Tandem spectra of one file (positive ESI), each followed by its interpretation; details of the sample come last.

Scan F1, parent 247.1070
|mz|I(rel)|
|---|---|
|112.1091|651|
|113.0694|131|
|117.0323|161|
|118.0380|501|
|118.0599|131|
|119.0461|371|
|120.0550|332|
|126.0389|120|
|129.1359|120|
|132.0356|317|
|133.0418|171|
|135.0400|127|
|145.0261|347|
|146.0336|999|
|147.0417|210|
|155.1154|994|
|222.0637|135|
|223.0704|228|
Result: Tentative composition C13H15N2O3+. Some main peaks are unassigned, so the spectrum may be mixed. Retention time: 2.5 min.

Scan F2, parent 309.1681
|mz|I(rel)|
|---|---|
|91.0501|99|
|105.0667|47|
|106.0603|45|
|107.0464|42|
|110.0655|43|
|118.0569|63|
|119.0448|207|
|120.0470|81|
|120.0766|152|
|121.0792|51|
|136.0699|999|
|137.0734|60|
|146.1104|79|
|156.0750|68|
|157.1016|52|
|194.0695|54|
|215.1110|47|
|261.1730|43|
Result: Tentative composition C17H25O5+. The call may need more than this one scan. Some main peaks are unassigned, so the spectrum may be mixed. Retention time: 2.7 min.

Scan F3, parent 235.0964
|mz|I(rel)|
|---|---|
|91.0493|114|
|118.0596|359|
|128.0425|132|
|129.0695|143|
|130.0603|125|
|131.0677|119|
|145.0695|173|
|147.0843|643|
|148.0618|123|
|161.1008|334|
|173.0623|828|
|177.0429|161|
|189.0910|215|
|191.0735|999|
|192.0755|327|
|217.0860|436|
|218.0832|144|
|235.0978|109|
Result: Tentative composition C13H15O4+. Some main peaks are unassigned, so the spectrum may be mixed. Retention time: 2.7 min.

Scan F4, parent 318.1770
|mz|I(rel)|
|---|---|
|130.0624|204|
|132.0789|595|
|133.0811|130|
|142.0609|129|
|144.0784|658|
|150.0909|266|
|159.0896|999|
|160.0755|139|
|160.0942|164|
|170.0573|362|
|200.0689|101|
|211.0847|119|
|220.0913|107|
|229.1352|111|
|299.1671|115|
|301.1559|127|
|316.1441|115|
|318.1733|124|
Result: Unassigned. Retention time: 2.7 min.

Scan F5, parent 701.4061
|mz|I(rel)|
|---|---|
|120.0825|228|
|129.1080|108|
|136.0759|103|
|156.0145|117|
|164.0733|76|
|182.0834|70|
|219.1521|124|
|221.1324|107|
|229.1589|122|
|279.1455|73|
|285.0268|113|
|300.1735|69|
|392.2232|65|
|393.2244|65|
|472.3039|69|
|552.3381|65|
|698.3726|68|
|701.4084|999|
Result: Candidate ion formulas, none certain: C42H52F3N4O2+ (96% of fragment height). Retention time: 2.7 min.

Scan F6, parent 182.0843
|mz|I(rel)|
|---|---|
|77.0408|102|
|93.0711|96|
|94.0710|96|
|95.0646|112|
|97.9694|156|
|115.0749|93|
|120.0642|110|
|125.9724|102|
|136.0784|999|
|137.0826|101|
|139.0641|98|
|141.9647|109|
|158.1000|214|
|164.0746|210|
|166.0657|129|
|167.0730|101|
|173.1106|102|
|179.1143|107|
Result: Ion C6H16NO3S+, likely [M+H]+ of C6H15NO3S; structure open. Estimated probability 0.79. Retention time: 2.7 min.
Assigned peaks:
  m/z 77.0408 C3H9S+ (loss of C3H7NO3)
  m/z 115.0749 C6H11O2+ (loss of H5NOS)
  m/z 120.0642 C4H10NO3+ (loss of C2H6S)
  m/z 136.0784 C5H14NOS+ (loss of CH2O2)
  m/z 164.0746 C6H14NO2S+ (loss of H2O)

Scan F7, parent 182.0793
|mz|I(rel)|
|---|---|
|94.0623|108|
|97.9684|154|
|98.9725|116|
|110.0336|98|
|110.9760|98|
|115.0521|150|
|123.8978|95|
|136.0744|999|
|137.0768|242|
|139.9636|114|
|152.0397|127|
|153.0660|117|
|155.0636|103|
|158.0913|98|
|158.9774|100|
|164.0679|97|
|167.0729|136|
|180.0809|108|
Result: Tentative composition C9H12NO3+. The call may need more than this one scan. Some main peaks are unassigned, so the spectrum may be mixed. Retention time: 2.7 min.

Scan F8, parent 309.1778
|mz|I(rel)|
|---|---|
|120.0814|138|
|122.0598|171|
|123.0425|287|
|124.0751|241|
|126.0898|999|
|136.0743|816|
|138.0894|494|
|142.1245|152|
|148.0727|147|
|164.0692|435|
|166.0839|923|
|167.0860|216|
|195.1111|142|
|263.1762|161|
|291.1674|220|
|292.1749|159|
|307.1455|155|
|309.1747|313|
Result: Mass differences fit H2O to 291.1674. Candidate ion formulas, none certain: C14H26N2NaO4+ (85% of fragment height). Retention time: 2.8 min.

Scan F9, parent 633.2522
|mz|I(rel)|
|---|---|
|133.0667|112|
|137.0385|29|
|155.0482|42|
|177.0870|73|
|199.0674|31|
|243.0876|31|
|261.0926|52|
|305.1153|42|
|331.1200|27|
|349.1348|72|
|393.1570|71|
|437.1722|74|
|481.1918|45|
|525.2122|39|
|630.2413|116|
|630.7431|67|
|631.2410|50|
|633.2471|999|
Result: Unassigned. Retention time: 2.8 min.

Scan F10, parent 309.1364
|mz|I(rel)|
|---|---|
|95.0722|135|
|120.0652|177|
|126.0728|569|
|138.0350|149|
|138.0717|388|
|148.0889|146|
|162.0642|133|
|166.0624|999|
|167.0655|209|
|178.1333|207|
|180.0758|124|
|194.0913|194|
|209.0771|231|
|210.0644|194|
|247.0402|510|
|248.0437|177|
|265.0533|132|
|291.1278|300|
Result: Small ions: 120.0652 C4H10NO3+. Retention time: 2.8 min.

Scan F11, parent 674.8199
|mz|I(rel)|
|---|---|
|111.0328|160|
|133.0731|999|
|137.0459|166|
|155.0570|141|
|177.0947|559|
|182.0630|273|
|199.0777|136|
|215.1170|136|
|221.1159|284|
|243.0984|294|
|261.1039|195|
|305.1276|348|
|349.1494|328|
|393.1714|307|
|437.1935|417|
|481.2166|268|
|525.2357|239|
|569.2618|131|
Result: Unassigned. Retention time: 2.8 min.

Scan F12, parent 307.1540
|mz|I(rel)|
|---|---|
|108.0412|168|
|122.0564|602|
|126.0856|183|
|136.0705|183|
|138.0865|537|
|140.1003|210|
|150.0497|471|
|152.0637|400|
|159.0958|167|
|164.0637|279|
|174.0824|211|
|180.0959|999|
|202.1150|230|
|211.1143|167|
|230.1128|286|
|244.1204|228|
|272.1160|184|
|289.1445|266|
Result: Tentative composition C17H23O5+. The call may need more than this one scan. Some main peaks are unassigned, so the spectrum may be mixed. Retention time: 2.9 min.

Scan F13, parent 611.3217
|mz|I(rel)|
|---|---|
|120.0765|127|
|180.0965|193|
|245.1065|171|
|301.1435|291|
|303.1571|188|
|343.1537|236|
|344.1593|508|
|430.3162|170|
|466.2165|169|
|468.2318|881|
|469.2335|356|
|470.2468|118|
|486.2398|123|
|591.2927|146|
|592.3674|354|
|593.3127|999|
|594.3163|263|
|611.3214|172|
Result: Mass differences fit H2O to 593.3127. Candidate ion formulas, none certain: C36H43N4O5+ (83% of fragment height). Retention time: 3.0 min.

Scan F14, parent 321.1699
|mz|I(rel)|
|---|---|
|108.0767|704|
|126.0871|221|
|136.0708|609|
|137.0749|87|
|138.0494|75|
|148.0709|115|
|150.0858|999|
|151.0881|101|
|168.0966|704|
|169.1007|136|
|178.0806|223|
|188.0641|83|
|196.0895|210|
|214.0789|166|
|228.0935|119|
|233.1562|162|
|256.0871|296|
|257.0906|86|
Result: Tentative composition C18H25O5+. The call may need more than this one scan. Some main peaks are unassigned, so the spectrum may be mixed. Retention time: 3.0 min.

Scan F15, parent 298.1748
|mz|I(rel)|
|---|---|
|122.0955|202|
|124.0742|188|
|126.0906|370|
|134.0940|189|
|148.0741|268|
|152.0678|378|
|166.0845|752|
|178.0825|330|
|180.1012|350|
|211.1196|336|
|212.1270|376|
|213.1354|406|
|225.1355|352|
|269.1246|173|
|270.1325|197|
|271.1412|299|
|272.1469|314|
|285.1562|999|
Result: Not annotated. Retention time: 3.0 min.

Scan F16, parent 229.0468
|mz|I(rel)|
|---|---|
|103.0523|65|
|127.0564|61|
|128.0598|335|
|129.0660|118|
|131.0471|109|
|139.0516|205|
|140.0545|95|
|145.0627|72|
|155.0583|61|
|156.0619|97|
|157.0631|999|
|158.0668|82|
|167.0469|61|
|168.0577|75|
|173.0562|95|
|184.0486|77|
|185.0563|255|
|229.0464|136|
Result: Mass differences fit CO2 to 185.0563. Candidate ion formulas, none certain: C11H10NaO4+ (66% of fragment height). Retention time: 3.1 min.

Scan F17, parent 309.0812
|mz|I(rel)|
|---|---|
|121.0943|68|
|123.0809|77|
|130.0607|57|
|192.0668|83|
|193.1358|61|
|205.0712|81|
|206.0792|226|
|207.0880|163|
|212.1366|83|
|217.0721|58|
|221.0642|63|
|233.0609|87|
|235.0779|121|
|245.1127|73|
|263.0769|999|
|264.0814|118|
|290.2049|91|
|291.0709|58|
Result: Mass differences fit CH2O2 to 263.0769. Small ions: 123.0809 C8H11O+. Candidate ion formulas, none certain: C12H13N4O6+ (65% of fragment height). Retention time: 3.1 min.

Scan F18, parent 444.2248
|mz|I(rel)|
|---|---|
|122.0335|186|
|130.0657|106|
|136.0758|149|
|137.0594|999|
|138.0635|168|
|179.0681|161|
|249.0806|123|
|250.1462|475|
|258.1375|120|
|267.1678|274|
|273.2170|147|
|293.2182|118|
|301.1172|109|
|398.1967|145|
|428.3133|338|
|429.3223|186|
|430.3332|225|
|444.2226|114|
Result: Small ions: 130.0657 C9H8N+. Retention time: 3.2 min.

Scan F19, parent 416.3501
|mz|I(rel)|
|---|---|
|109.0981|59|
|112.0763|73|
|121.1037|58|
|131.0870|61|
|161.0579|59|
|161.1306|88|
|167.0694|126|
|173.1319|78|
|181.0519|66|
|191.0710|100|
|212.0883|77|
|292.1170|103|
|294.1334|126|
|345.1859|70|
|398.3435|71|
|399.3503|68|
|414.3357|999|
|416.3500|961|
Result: Candidate ion formulas, none certain: C27H46NO2+ (41% of fragment height). The first would be C27H45NO2 as [M+H]+. If C27H46NO2+: fragment formulas: 398.3435 C27H44NO+, 173.1319 C13H17+, 112.0763 C6H10NO+. Retention time: 3.3 min.

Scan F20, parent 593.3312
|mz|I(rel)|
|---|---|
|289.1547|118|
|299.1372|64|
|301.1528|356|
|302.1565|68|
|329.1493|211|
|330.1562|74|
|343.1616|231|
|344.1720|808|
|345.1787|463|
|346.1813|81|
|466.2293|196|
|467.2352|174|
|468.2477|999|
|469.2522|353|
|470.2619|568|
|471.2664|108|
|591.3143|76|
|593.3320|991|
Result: Tentatively Urobilinogen, CCC1=C(C)C(Cc2[nH]c(Cc3[nH]c(CC4NC(=O)C(C)=C4CC)c(C)c3CCC(=O)O)c(CCC(=O)O)c2C)NC1=O (C33H44N4O6, [M+H]+). Estimated probability 0.55. Retention time: 3.3 min.
Assigned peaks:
  m/z 289.1547 C16H21N2O3+
  m/z 299.1372 C17H19N2O3+
  m/z 301.1528 C17H21N2O3+
  m/z 329.1493 C18H21N2O4+
  m/z 343.1616 C14H23N4O6+
  m/z 344.1720 C19H24N2O4+•
  m/z 466.2293 C26H32N3O5+ (loss of C7H13NO)
  m/z 467.2352 C30H31N2O3+ (loss of C3H14N2O3)
  m/z 468.2477 C26H34N3O5+ (loss of C7H11NO)
  m/z 470.2619 C26H36N3O5+ (loss of C7H9NO)
  m/z 593.3320 precursor
Candidates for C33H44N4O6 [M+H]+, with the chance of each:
  Urobilinogen, CCC1=C(C)C(Cc2[nH]c(Cc3[nH]c(CC4NC(=O)C(C)=C4CC)c(C)c3CCC(=O)O)c(CCC(=O)O)c2C)NC1=O, p=0.55
  CCC=C(C)C(Cc1[nH]c(C=C2N=C(CC3NC(=O)C(C)=C3CC)C(C)=C2CCC(=O)O)c(CCC(=O)O)c1C)NC=O, p=0.04
  CCC1=C(C)C(Cc2[nH]c(Cc3[nH]c(CC4NC(=O)C(CC)=C4C)c(C)c3CCC(=O)O)c(CCC(=O)O)c2C)NC1=O, p=0.04
  something else, p=0.37

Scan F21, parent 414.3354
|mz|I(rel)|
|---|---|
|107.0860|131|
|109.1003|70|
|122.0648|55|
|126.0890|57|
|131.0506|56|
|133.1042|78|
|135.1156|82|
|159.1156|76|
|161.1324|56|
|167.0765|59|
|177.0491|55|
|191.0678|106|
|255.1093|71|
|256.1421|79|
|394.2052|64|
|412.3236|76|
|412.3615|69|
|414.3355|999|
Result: Tentative composition C27H44NO2+. Retention time: 3.3 min.

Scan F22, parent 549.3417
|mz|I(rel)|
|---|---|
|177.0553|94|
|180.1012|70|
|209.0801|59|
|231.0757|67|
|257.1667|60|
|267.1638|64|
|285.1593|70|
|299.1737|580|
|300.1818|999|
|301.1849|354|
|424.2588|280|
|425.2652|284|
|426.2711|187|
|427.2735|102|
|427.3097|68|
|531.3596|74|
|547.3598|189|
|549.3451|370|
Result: Candidate ion formulas, none certain: C32H45N4O4+ (84% of fragment height). Retention time: 3.3 min.

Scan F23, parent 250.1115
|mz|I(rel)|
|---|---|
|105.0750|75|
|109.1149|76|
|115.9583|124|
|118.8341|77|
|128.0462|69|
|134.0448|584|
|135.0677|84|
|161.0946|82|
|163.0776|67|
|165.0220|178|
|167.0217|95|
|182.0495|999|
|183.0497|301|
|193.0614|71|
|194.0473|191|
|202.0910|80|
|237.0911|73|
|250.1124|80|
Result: Tentative composition C11H16N5S+. Estimated probability 0.59. Retention time: 3.4 min.
Assigned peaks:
  m/z 134.0448 C5H4N5+ (loss of C6H12S)
  m/z 165.0220 C6H5N4S+ (loss of C5H11N)
  m/z 182.0495 C6H8N5S+ (loss of C5H8)
  m/z 250.1124 precursor
Candidates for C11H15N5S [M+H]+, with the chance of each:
  N-(3-methylbut-2-enyl)-2-methylsulfanyl-7H-purin-6-amine, CSc1nc(NCC=C(C)C)c2[nH]cnc2n1, p=0.37
  something else, p=0.63

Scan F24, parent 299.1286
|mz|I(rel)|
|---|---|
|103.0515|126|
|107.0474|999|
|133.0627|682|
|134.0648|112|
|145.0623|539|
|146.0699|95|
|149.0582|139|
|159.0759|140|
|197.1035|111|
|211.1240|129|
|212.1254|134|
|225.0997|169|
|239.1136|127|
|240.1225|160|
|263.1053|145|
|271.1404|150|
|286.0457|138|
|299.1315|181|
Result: Ion formula C18H19O4+; adduct and structure open. Some main peaks are unassigned, so the spectrum may be mixed. Retention time: 3.5 min.

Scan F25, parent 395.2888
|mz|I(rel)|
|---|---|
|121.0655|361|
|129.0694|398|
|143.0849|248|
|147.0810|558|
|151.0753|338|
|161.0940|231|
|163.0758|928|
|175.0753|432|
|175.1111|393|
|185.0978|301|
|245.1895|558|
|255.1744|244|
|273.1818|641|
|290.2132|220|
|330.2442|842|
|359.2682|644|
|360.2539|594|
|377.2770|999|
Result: Tentative composition C22H39N2O4+. The call may need more than this one scan. Estimated probability 0.59. Retention time: 3.5 min.
Assigned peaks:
  m/z 121.0655 C8H9O+
  m/z 129.0694 C10H9+
  m/z 143.0849 C11H11+
  m/z 147.0810 C10H11O+
  m/z 151.0753 C9H11O2+
  m/z 163.0758 C10H11O2+
  m/z 175.0753 C11H11O2+
  m/z 175.1111 C12H15O+
  m/z 245.1895 C17H25O+ (loss of C5H14N2O3)
  m/z 273.1818 C13H25N2O4+ (loss of C9H14)
  m/z 330.2442 C21H32NO2+ (loss of CH7NO2)
  m/z 359.2682 C22H35N2O2+ (loss of 2 H2O)
  m/z 360.2539 C22H34NO3+ (loss of H2O + NH3)
  m/z 377.2770 C22H37N2O3+ (loss of H2O)

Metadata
Species: Homo sapiens
Mass spectrometer: maXis
Preparation in this study: C18 reversed-phase LC-MS/MS, positive polarity, maXis instrument.
Sample: material: stool; method: C18 LC-MS/MS, positive mode, maXis; clinical group: inflammatory bowel disease
Study: IBD Biobank Stool Samples - C18-LC-MS/MS Positive Polarity
MassIVE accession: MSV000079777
